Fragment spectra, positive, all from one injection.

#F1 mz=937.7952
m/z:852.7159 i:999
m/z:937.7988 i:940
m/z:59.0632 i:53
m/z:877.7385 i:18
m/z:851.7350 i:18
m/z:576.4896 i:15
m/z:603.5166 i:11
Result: Ion formula probably C59H110KO5+. This ion alone may not settle the call. It comes off at 10.1 min.

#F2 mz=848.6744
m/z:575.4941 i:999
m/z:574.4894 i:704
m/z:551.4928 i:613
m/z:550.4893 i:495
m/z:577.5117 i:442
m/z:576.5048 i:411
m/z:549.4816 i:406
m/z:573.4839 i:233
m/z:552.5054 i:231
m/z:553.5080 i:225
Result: Ion formula probably C54H90NO6+. It comes off at 10.2 min.

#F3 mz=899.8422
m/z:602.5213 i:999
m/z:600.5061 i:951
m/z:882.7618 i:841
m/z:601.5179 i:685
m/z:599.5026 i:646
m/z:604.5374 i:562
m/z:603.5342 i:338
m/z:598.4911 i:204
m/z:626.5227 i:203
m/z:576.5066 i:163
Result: Ion formula probably C59H111O5+. This ion alone may not settle the call. It comes off at 10.3 min.

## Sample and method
Source: Homo sapiens
Study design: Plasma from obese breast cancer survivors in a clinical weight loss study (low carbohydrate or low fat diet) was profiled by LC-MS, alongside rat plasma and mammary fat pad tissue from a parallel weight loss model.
Method: QTOF positive mode
Material: plasma
Study: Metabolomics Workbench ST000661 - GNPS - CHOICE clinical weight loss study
